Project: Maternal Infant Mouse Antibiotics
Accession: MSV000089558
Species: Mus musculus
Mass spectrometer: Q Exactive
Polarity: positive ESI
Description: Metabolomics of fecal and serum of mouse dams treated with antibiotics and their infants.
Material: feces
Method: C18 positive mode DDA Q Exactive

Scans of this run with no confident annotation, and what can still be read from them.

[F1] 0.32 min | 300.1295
155.0453; 999 | 121.0650; 631 (C8H9O+) | 103.0391; 612 (C4H7O3+) | 73.0288; 605 (C3H5O2+) | 97.0286; 538 (C5H5O2+) | 115.0391; 526 (C5H7O3+) | 133.0497; 488 (C5H9O4+) | 90.0551; 449 | 282.1339; 391 | 85.0286; 339 (C4H5O2+) | 212.0668; 330 | 57.0340; 310 (C3H5O+) | 147.0766; 304 | 93.0548; 299 (C3H9O3+) | 70.0655; 263 | 195.0402; 240 | 84.0446; 221 | 75.0444; 215 (C3H7O2+) | 69.0339; 169 (C4H5O+) | 209.0559; 155 | 211.0604; 149 (C10H11O5+ (loss of H11NO4)) | 196.0719; 148
Assignment: Composition C10H22NO9+; not identified further.

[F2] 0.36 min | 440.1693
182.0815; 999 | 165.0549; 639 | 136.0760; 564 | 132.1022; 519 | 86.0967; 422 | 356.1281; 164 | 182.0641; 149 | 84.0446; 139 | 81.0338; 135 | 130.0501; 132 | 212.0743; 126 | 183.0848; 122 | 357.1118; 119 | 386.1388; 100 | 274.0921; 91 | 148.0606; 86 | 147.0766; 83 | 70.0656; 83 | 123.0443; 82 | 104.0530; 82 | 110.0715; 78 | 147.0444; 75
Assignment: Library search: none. Formula: undetermined. Neutral losses: 3 H2O to 386.1388. Small ions: 148.0606 C5H10NO4+, 147.0766 C5H11N2O3+, 136.0760 C8H10NO+, 132.1022 C6H14NO2+, 130.0501 C5H8NO3+, 123.0443 C7H7O2+, 110.0715 C5H8N3+, 86.0967 C5H12N+, 84.0446 C4H6NO+, 81.0338 C5H5O+, 70.0656 C4H8N+. Possible markers: 136.0760 (tyrosine immonium), 86.0967 (leucine or isoleucine immonium).

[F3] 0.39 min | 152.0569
152.0569; 999 (C5H6N5O+ (precursor)) | 135.0303; 57 (C5H3N4O+ (loss of NH3)) | 110.0351; 31 (C4H4N3O+ (loss of CH2N2)) | 128.0457; 19 | 128.0195; 14 | 100.0245; 8 | 109.0511; 7 (C4H5N4+ (loss of HNCO)) | 130.0170; 6 | 136.0395; 6 | 136.0143; 5
Assignment: Composition C5H6N5O+; not identified further. This scan alone may not settle the call.
